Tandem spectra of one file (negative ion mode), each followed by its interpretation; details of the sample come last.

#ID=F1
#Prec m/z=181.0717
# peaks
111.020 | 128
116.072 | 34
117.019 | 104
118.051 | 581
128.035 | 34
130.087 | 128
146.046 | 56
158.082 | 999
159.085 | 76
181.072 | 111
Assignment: Composition C6H13O6-; not identified further. A better scan would help confirm this. Much of the strong signal is not assigned to this ion.

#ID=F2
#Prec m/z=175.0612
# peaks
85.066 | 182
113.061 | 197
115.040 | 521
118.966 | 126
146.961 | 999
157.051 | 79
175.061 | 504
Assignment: Composition C7H11O5-; not identified further.

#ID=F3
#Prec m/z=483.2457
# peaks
241.119 | 999 "C11H17N2O4-"
242.123 | 118
243.135 | 62 "C11H19N2O4-"
293.114 | 75 "C14H17N2O5-"
483.246 | 64 "precursor"
Assignment: Tentative composition C22H35N4O8-. A better scan would help confirm this. Estimated probability 0.86.

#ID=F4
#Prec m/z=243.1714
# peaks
107.050 | 41 "C7H7O-"
130.087 | 29
151.040 | 31
158.082 | 999 "C7H12NO3- (loss of C5H11N)"
159.086 | 78
164.018 | 30
168.030 | 41
208.007 | 56
229.119 | 52
241.120 | 300
Assignment: Tentative composition C12H23N2O3-. Estimated probability 0.61.

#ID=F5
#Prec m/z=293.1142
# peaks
74.025 | 999 "C2H4NO2-"
162.056 | 354 "C9H8NO2-"
249.088 | 731 "C12H13N2O4- (loss of C2H4O)"
293.115 | 708 "precursor"
Assignment: Ion C14H17N2O5-, likely [M-H]- of C14H18N2O5; structure open. Estimated probability 0.80.

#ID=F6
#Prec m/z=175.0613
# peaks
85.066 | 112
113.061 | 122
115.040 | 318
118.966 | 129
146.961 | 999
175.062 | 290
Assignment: Composition C7H11O5-; not identified further. Much of the strong signal is not assigned to this ion.

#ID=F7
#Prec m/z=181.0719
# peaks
71.014 | 479 "C3H3O2-"
89.024 | 537 "C3H5O3- (loss of C3H8O3)"
101.025 | 612 "C4H5O3- (loss of C2H8O3)"
181.072 | 999 "precursor"
Assignment: [M-H]- of C6H14O6; probably Mannitol, OCC(O)C(O)C(O)C(O)CO or a near isomer. Estimated probability 0.83.
Ranked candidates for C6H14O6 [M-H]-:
  Mannitol, OCC(O)C(O)C(O)C(O)CO 0.48
  something else 0.52

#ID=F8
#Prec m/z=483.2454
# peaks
229.119 | 101 "C10H17N2O4-"
241.119 | 999 "C11H17N2O4-"
242.123 | 117
360.177 | 112 "C15H26N3O7-"
483.245 | 73 "precursor"
Assignment: Tentative composition C22H35N4O8-. A better scan would help confirm this. Estimated probability 0.83.

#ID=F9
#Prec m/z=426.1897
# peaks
78.959 | 165 "O3P-"
97.066 | 175 "C6H9O-"
122.985 | 79 "C2H4O4P-"
123.082 | 107 "C8H11O-"
125.097 | 999 "C8H13O-"
152.996 | 75 "C3H6O5P-"
201.113 | 861 "C10H17O4-"
426.190 | 225 "precursor"
Assignment: Tentatively the lipid LPC 9:1;O2 (C17H34NO9P, [M-H]-). Estimated probability 0.60.

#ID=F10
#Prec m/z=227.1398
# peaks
167.082 | 552 "C8H11N2O2- (loss of C3H8O)"
183.114 | 999 "C9H15N2O2- (loss of C2H4O)"
227.141 | 709 "precursor"
Assignment: Ion C11H19N2O3-, likely [M-H]- of C11H20N2O3; structure open. Estimated probability 0.89.

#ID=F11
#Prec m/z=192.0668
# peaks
93.035 | 622 "C6H5O- (loss of C4H5NO2)"
108.046 | 723 "C6H6NO- (loss of C4H4O2)"
148.077 | 240 "C9H10NO- (loss of CO2)"
150.056 | 201 "C8H8NO2- (loss of C2H2O)"
192.067 | 999 "precursor"
Assignment: Ion C10H10NO3-, likely [M-H]- of C10H11NO3; structure open. Estimated probability 0.87.

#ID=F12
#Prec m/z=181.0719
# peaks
71.014 | 539 "C3H3O2-"
89.024 | 559 "C3H5O3- (loss of C3H8O3)"
101.025 | 697 "C4H5O3- (loss of C2H8O3)"
124.028 | 451
181.072 | 999 "precursor"
Assignment: Tentatively Mannitol, OCC(O)C(O)C(O)C(O)CO or a related isomer (C6H14O6, [M-H]-). Class: Organooxygen compounds. Estimated probability 0.60.
Ranked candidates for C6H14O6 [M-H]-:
  Mannitol, OCC(O)C(O)C(O)C(O)CO 0.60
  2-(hydroxymethyl)pentane-1,2,3,4,5-pentol, OCC(O)C(O)C(O)(CO)CO 0.03
  something else 0.37

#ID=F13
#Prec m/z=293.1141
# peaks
74.024 | 710 "C2H4NO2-"
115.051 | 391 "C4H7N2O2-"
249.088 | 879 "C12H13N2O4- (loss of C2H4O)"
263.104 | 949 "C13H15N2O4- (loss of CH2O)"
293.114 | 999 "precursor"
Assignment: Ion C14H17N2O5-, likely [M-H]- of C14H18N2O5; structure open. Estimated probability 0.78.
Ranked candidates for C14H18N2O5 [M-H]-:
  CC(=O)NC(CO)C(=O)NC(Cc1ccccc1)C(=O)O 0.14
  something else 0.86

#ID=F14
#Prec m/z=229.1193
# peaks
107.050 | 999 "C7H7O-"
108.054 | 64
168.030 | 753
214.108 | 103
229.119 | 883 "precursor"
Assignment: Ion C10H17N2O4-, likely [M-H]- of C10H18N2O4; structure open. A better scan would help confirm this. Estimated probability 0.92.
Ranked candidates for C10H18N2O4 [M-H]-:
  2-[(2-acetamidoacetyl)amino]-4-methylpentanoic acid, CC(=O)NCC(=O)NC(CC(C)C)C(=O)O 0.13
  something else 0.87

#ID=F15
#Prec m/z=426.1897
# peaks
125.097 | 898 "C8H13O-"
201.113 | 982 "C10H17O4-"
367.116 | 105 "C14H24O9P- (loss of C3H9N)"
426.190 | 999 "precursor"
Assignment: Tentatively the lipid LPC 9:1;O2 (C17H34NO9P, [M-H]-). Estimated probability 0.60.

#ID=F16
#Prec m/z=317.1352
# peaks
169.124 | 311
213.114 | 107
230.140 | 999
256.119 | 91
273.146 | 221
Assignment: Mass differences fit CO2 to 273.146. Candidate ion formulas, none certain: C13H21N2O7- (score 0.85, explains 100%). Top candidate: [M-H]- of C13H22N2O7. Under C13H21N2O7-: fragments: 273.146 C12H21N2O5-, 256.119 C12H18NO5-, 230.140 C11H20NO4-, 213.114 C11H17O4-, 169.124 C10H17O2-.

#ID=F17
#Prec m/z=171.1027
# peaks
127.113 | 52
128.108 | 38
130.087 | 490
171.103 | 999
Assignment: Tentative composition C9H15O3-.

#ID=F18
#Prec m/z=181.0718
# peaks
71.014 | 594 "C3H3O2-"
89.024 | 626 "C3H5O3- (loss of C3H8O3)"
101.024 | 681 "C4H5O3- (loss of C2H8O3)"
181.072 | 999 "precursor"
Assignment: Tentatively Mannitol, OCC(O)C(O)C(O)C(O)CO or a related isomer (C6H14O6, [M-H]-). Estimated probability 0.63.
Ranked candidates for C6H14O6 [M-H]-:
  Mannitol, OCC(O)C(O)C(O)C(O)CO 0.48
  2-(hydroxymethyl)pentane-1,2,3,4,5-pentol, OCC(O)C(O)C(O)(CO)CO 0.04
  1-(2,3-dihydroxypropoxy)propane-1,2,3-triol, OCC(O)COC(O)C(O)CO 0.04
  something else 0.44

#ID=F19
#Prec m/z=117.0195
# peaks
73.029 | 999 "C3H5O2- (loss of CO2)"
99.926 | 352
117.019 | 214 "precursor"
Assignment: Likely Succinic acid, O=C(O)CCC(=O)O (C4H6O4, [M-H]-). Estimated probability 0.75.
Ranked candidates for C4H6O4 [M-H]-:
  Succinic acid, O=C(O)CCC(=O)O 0.75
  something else 0.25

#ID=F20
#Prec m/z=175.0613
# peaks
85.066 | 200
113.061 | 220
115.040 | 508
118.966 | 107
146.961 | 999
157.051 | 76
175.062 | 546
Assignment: Composition C7H11O5-; not identified further.

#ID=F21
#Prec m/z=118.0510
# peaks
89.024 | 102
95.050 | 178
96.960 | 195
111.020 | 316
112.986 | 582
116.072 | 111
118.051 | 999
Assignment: Ion C4H8NO3-, likely [M-H]- of C4H9NO3; structure open.

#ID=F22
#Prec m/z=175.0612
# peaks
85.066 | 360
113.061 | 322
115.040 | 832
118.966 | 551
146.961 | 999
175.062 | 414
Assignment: Composition C7H11O5-; not identified further.

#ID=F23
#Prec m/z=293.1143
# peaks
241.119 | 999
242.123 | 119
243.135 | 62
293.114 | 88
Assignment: Composition C14H17N2O5-; not identified further. A better scan would help confirm this.

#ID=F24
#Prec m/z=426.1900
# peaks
125.097 | 833 "C8H13O-"
169.087 | 49 "C9H13O3-"
201.113 | 905 "C10H17O4-"
367.117 | 93 "C14H24O9P- (loss of C3H9N)"
426.190 | 999 "precursor"
Assignment: Tentatively the lipid LPC 9:1;O2 (C17H34NO9P, [M-H]-). Estimated probability 0.60.

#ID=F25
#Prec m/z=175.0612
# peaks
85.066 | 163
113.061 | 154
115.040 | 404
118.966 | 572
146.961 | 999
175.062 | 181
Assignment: Composition C7H11O5-; not identified further. Much of the strong signal is not assigned to this ion.

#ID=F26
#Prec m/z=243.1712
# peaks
130.088 | 164 "C6H12NO2-"
174.956 | 94
199.182 | 210 "C11H23N2O- (loss of CO2)"
243.171 | 999 "precursor"
Assignment: Ion C12H23N2O3-, likely [M-H]- of C12H24N2O3; structure open. Estimated probability 0.89.
Ranked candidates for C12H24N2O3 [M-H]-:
  H-Leu-Ile-OH, CCC(C)C(NC(=O)C(N)CC(C)C)C(=O)O 0.28
  Leucylleucine, CC(C)CC(N)C(=O)NC(CC(C)C)C(=O)O 0.09
  H-Ile-Leu-OH, CCC(C)C(N)C(=O)NC(CC(C)C)C(=O)O 0.03
  CCCNC(C)C(=O)NC(C(=O)O)C(C)CC (in silico) 0.03
  something else 0.57

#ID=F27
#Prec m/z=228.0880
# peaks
84.046 | 999 "C4H6NO-"
184.118 | 202
228.088 | 118 "precursor"
Assignment: Ion C10H14NO5-, likely [M-H]- of C10H15NO5; structure open. Estimated probability 0.83.

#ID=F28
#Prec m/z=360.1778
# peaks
107.050 | 120 "C7H7O-"
168.030 | 122 "C7H6NO4-"
241.120 | 999 "C11H17N2O4-"
242.123 | 123
360.178 | 206 "precursor"
Assignment: Ion C15H26N3O7-, likely [M-H]- of C15H27N3O7; structure open. A better scan would help confirm this. Estimated probability 0.93.

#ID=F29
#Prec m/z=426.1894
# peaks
125.097 | 868 "C8H13O-"
201.113 | 971 "C10H17O4-"
367.116 | 97 "C14H24O9P- (loss of C3H9N)"
426.190 | 999 "precursor"
Assignment: Tentatively the lipid LPC 9:1;O2 (C17H34NO9P, [M-H]-). Estimated probability 0.60.

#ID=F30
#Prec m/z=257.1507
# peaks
229.119 | 999 "C10H17N2O4- (loss of C2H4)"
230.123 | 107
253.156 | 391
257.151 | 284 "precursor"
Assignment: Ion C12H21N2O4-, likely [M-H]- of C12H22N2O4; structure open. Estimated probability 0.80.
